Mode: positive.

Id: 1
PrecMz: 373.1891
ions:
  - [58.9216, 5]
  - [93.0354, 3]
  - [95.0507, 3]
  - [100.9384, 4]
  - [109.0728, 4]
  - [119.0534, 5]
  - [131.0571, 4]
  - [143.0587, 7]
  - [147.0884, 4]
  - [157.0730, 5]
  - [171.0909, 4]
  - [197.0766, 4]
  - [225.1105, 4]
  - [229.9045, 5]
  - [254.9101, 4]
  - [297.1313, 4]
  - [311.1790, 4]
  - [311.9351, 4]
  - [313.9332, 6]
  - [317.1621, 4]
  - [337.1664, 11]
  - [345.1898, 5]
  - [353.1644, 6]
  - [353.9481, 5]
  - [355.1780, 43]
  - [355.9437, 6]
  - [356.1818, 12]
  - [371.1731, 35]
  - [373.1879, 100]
Neutral losses: H2O to 355.1780, 2 H2O to 337.1664. No formula scored well. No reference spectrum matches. RT = 1.9 min

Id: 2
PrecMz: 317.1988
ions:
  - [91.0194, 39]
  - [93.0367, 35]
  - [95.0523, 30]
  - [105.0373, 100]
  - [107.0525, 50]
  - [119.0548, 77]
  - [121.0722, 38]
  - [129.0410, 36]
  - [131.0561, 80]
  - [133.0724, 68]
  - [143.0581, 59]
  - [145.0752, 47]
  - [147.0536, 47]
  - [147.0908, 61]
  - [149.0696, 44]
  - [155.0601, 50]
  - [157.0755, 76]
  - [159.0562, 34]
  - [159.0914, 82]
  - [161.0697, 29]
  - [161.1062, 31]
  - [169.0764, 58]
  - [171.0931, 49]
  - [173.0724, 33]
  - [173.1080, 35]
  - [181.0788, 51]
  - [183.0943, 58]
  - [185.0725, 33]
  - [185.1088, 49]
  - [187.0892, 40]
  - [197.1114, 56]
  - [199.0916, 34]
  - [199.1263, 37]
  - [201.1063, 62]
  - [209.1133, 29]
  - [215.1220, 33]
By mass alone: 173.1080 C11H13N2+, 169.0764 C11H9N2+, 157.0755 C10H9N2+. No formula scored well. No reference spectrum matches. RT = 1.9 min

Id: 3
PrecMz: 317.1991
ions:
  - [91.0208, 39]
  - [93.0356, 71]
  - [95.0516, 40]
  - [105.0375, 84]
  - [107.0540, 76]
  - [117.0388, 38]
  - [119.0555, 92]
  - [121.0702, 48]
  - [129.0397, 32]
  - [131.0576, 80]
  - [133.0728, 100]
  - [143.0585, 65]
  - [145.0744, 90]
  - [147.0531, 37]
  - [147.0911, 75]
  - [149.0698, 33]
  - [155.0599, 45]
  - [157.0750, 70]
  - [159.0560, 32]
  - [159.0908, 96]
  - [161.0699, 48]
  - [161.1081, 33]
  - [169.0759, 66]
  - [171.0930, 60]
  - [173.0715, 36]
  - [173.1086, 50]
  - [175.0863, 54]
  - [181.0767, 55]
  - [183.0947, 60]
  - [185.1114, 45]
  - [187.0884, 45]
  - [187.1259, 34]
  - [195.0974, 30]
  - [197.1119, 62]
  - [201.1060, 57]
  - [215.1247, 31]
No formula scored well. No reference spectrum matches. RT = 2.0 min

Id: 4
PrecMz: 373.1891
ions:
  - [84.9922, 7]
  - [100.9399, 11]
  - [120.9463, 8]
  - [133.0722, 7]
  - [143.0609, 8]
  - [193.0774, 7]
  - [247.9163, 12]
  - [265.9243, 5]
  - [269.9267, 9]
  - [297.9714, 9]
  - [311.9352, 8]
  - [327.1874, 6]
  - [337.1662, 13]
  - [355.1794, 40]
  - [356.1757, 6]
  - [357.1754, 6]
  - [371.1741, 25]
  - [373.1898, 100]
Neutral losses: 2 H2O to 337.1662. By mass alone: 143.0609 C9H7N2+. No formula scored well. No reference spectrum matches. RT = 2.0 min

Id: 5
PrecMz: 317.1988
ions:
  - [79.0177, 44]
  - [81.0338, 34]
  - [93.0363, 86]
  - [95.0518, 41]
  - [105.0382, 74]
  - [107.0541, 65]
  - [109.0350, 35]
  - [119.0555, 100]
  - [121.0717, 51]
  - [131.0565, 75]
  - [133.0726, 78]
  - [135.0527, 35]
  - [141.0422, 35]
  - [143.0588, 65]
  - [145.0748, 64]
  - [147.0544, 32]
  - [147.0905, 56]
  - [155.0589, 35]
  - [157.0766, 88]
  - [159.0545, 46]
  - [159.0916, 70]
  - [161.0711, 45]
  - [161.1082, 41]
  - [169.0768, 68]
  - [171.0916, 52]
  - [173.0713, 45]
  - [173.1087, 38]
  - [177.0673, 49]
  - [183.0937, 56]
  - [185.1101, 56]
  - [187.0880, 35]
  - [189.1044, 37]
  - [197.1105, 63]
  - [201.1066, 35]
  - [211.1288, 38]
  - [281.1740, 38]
By mass alone: 171.0916 C11H11N2+, 157.0766 C10H9N2+, 81.0338 C5H5O+, 79.0177 C5H3O+. No formula scored well. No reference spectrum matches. RT = 2.0 min

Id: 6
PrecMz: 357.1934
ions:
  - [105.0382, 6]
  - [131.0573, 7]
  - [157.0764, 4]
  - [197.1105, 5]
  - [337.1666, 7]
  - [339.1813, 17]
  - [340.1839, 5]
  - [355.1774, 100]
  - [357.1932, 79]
Neutral losses: H2O to 339.1813. Tentative formulas, best first: C19H25N4O3+, score 0.29. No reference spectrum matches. RT = 2.0 min

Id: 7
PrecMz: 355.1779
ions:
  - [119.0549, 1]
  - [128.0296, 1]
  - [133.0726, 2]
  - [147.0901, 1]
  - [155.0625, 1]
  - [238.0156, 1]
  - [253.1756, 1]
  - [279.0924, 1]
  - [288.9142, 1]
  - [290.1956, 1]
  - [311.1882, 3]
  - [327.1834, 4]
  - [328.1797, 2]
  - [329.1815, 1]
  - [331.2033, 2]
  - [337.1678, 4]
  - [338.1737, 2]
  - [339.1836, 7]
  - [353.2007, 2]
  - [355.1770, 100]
Neutral losses: H2O to 337.1678, CO to 327.1834, CO2 to 311.1882. Tentative formulas, best first: C17H28N2O4P+, score 0.40. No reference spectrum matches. RT = 2.0 min

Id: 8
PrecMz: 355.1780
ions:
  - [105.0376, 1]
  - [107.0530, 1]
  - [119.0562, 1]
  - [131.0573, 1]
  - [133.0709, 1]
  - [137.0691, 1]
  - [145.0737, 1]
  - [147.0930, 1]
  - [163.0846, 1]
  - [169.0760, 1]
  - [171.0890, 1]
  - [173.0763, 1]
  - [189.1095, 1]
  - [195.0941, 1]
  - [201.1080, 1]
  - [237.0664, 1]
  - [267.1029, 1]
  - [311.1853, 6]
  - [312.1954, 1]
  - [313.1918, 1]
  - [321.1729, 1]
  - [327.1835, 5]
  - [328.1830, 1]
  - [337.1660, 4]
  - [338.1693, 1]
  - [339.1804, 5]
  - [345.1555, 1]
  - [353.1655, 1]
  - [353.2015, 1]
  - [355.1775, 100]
Neutral losses: H2O to 337.1660, CO to 327.1835. No formula scored well. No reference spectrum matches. RT = 2.1 min

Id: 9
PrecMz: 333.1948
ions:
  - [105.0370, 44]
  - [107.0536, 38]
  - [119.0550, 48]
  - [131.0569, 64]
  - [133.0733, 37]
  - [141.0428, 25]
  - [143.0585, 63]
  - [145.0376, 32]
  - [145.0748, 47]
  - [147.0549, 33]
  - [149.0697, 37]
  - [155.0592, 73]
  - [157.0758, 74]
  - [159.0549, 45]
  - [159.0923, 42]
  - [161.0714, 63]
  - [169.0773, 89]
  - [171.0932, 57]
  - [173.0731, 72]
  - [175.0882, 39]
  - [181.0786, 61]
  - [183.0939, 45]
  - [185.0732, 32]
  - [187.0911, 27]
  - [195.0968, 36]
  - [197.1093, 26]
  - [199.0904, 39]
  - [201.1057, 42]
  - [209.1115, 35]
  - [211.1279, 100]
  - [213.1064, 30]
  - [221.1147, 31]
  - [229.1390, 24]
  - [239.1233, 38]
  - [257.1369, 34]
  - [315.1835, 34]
Neutral losses: H2O to 315.1835. By mass alone: 157.0758 C10H9N2+. No formula scored well. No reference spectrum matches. RT = 2.1 min

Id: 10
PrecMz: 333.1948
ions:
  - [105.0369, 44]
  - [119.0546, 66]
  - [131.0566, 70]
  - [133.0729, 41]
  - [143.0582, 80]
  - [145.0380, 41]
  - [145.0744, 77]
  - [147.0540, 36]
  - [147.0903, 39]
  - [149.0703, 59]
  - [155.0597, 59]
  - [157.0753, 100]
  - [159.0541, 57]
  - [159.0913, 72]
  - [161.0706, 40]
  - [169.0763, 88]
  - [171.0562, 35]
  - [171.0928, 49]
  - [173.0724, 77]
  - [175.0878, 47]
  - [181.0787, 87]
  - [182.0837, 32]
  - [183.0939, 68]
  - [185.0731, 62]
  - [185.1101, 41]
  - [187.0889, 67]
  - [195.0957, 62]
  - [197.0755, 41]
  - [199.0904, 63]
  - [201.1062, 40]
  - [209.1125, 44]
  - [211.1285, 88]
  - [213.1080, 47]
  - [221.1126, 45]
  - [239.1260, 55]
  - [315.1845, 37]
Neutral losses: H2O to 315.1845. No formula scored well. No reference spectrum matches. RT = 2.1 min

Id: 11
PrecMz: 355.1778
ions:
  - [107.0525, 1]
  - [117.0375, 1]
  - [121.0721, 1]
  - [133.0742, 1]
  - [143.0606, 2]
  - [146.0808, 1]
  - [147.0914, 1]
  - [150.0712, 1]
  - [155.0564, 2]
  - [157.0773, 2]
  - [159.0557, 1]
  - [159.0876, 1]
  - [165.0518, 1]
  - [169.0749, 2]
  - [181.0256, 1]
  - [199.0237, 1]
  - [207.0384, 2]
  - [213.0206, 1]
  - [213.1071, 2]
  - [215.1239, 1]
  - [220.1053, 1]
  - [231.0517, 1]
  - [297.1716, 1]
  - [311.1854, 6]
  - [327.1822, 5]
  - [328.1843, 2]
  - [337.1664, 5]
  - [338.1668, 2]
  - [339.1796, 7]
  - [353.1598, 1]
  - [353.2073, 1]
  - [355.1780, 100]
Neutral losses: H2O to 337.1664, CO to 327.1822. By mass alone: 146.0808 C6H12NO3+, 143.0606 C9H7N2+. No formula scored well. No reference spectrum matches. RT = 2.1 min

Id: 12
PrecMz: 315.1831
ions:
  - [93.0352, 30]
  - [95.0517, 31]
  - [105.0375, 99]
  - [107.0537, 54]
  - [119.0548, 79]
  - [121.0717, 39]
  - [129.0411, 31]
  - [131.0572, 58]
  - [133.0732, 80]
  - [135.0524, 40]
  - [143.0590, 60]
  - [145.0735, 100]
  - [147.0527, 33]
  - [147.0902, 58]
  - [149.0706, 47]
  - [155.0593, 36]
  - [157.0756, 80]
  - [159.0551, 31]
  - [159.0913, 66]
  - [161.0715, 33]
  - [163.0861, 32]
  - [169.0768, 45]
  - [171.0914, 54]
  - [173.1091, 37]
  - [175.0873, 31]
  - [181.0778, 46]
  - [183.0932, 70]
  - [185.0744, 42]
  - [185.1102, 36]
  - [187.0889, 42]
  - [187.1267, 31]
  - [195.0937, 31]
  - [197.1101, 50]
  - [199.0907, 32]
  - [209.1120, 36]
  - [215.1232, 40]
By mass alone: 171.0914 C11H11N2+, 157.0756 C10H9N2+. No formula scored well. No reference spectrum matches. RT = 2.1 min

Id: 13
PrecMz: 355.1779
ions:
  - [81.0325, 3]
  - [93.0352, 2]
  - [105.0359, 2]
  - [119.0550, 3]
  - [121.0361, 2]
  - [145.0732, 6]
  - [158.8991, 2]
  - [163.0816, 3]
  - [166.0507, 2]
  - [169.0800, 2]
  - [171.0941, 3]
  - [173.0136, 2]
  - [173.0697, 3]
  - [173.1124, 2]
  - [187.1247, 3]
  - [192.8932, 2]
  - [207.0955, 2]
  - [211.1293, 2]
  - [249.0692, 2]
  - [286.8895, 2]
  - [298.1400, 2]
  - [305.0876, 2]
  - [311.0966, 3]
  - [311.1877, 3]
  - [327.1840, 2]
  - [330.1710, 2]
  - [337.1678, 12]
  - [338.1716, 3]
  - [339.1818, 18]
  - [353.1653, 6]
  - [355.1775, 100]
Neutral losses: H2O to 337.1678, CO2 to 311.1877. No formula scored well. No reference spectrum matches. RT = 2.2 min

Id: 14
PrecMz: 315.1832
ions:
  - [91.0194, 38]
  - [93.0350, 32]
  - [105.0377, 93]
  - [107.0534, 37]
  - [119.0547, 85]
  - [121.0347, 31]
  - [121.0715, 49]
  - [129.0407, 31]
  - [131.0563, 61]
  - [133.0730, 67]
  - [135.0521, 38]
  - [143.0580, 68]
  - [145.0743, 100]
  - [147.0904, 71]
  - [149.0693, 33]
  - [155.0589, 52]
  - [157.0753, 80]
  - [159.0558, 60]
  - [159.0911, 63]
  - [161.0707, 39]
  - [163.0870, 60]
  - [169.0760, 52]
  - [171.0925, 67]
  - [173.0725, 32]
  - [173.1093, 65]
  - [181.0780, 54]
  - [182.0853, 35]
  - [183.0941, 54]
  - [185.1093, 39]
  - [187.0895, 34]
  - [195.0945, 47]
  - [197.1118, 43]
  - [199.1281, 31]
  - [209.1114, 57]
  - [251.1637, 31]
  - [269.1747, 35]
No formula scored well. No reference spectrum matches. RT = 2.2 min

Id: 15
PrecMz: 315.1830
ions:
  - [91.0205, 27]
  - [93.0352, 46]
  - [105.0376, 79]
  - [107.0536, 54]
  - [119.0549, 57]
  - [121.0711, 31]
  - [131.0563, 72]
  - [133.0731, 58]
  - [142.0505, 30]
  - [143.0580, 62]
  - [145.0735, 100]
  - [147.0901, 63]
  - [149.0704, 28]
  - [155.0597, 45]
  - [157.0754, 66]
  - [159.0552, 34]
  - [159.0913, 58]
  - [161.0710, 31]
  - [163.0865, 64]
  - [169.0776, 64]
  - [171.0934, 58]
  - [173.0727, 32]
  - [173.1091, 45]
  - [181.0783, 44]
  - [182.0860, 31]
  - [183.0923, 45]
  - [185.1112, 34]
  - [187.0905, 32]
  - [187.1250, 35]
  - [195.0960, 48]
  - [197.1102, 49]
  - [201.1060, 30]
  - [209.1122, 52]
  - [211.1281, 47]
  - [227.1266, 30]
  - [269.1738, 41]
No formula scored well. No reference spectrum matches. RT = 2.2 min

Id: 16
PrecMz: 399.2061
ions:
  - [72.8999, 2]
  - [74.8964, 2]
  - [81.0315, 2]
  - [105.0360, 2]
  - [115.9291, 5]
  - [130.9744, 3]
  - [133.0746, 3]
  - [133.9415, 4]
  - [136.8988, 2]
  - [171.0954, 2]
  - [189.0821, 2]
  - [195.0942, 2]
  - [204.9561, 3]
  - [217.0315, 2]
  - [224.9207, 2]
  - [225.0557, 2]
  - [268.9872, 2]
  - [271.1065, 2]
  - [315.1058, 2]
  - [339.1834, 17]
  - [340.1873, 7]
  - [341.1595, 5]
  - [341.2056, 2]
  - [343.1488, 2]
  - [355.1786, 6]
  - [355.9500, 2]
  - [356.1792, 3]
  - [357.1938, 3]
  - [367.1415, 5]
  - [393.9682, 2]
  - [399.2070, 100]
Neutral losses: C2H2O to 357.1938, C2H4O2 to 339.1834. No formula scored well. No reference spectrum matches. RT = 2.2 min

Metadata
Sample origin: Sarcophyton glaucum
MS platform: maXis
This injection: material: soft coral crude extract; method: C18 reverse phase, ESI positive, maXis; strain: S. glaucum clade F; latitude and longitude as deposited: 7.18 N, 134.36 E; extract: dichloromethane-methanol (1:1); setting: Wonder Channel
Data set: Sarcophyton coral samples from Palau
MassIVE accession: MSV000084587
